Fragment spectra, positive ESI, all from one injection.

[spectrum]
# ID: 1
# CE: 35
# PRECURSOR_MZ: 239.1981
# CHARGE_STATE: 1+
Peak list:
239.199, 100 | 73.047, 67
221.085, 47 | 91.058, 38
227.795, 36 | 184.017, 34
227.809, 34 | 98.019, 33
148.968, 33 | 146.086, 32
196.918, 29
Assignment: Likely siloxane background ion. A better scan would help confirm this. Confidence 0.93. Retention 1.3 min.

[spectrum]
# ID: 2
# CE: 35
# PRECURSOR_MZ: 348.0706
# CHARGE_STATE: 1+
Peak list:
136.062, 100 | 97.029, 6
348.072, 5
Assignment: Tentatively adenosine 5'-monophosphate, Nc1ncnc2c1ncn2C1OC(COP(=O)(O)O)C(O)C1O or a related isomer (C10H14N5O7P, [M+H]+). Confidence 0.64. Retention 1.3 min.
Annotated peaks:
- 348.072: C10H15N5O7P+ (precursor)
- 136.062: C5H6N5+
- 97.029: C5H5O2+
Ranked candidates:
- adenosine 5'-monophosphate, Nc1ncnc2c1ncn2C1OC(COP(=O)(O)O)C(O)C1O as [M+H]+, p=41%
- 2'-Adenylic acid, Nc1ncnc2c1ncn2C1OC(CO)C(O)C1OP(=O)(O)O as [M+H]+, p=11%
- 3'-AMP, Nc1ncnc2c1ncn2C1OC(CO)C(OP(=O)(O)O)C1O as [M+H]+, p=5%
- Nc1ncnc2c1ncn2C1OC(CO)C(O[P+](O)(O)O)C1O as [M]+, p=4%
- Alpha-adenosine monophosphate, Nc1ncnc2ncn(C3OC(COP(=O)(O)O)C(O)C3O)c12 as [M+H]+, p=4%
- none of these, p=35%

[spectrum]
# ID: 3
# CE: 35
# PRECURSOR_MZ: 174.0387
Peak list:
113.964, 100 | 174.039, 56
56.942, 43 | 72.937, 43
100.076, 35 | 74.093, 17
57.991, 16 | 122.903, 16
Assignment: The ion is C5H5N5NaO+. Another ion of the same compound would help confirm this. Much of the strong signal is not assigned to this ion. Retention 1.3 min.

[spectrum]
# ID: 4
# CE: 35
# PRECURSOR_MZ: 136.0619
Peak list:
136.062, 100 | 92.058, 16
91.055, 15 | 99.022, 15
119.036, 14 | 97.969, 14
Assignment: The ion is C5H6N5+. May be an in-source fragment. Retention 1.2 min.

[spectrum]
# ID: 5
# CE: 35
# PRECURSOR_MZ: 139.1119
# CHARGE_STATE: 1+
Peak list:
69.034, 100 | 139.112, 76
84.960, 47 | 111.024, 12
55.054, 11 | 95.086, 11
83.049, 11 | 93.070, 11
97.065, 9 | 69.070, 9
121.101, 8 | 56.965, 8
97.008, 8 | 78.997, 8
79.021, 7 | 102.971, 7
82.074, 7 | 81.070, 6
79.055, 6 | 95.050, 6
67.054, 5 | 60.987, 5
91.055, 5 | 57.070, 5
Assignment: Likely formula C9H14O ([M+H]+, ion C9H15O+). Likely class: Organooxygen compounds. Confidence 0.84. Retention 1.2 min.
Annotated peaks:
- 139.112: C9H15O+ (precursor)
- 121.101: C9H13+ (H2O lost)
- 97.065: C6H9O+ (C3H6 lost)
- 95.086: C7H11+ (C2H4O lost)
- 95.050: C6H7O+ (C3H8 lost)
- 93.070: C7H9+ (C2H6O lost)
- 91.055: C7H7+ (C2H8O lost)
- 83.049: C5H7O+ (C4H8 lost)
- 81.070: C6H9+ (C3H6O lost)
- 79.055: C6H7+ (C3H8O lost)
- 69.070: C5H9+ (C4H6O lost)
- 69.034: C4H5O+ (C5H10 lost)
- 67.054: C5H7+ (C4H8O lost)
- 57.070: C4H9+ (C5H6O lost)
- 55.054: C4H7+ (C5H8O lost)
Ranked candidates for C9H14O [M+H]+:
- Isophorone, CC1=CC(=O)CC(C)(C)C1, p=49%
- 3,4,5-trimethylcyclohex-2-en-1-one, CC1=CC(=O)CC(C)C1C, p=9%
- 3,5-dimethylcyclohept-2-en-1-one, CC1=CC(=O)CCC(C)C1, p=5%
- 5-ethyl-3-methylcyclohex-2-en-1-one, CCC1CC(=O)C=C(C)C1, p=5%
- none of these, p=32%

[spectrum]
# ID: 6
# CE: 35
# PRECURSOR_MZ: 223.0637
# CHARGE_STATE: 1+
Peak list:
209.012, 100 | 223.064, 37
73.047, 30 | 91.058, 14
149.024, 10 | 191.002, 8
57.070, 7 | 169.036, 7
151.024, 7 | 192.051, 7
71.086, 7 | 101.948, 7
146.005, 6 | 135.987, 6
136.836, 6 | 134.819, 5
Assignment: Likely metal adduct ion. Confidence 0.55. Retention 1.2 min.

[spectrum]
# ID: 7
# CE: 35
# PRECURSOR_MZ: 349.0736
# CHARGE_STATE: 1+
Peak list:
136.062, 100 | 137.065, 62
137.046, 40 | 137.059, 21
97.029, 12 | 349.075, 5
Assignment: Tentatively adenosine 5'-monophosphate, Nc1ncnc2c1ncn2C1OC(COP(=O)(O)O)C(O)C1O or a related isomer (C10H14N5O7P, [M+H]+). What was isolated is the M+1 isotope of that ion. Confidence 0.59. Retention 1.3 min.

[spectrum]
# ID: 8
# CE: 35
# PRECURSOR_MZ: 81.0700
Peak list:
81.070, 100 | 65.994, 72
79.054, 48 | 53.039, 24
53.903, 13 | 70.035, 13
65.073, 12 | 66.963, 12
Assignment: Tentative composition C6H9+. A better scan would help confirm this. Retention 1.3 min.

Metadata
Species: Vibrio cholerae
Acquired on: Thermo Fusion Orbitrap
Run details: method: rp pos; strain: N16961 background; material: bacterial cells; sample source: Bacterial origin; factor: mutanat
Study: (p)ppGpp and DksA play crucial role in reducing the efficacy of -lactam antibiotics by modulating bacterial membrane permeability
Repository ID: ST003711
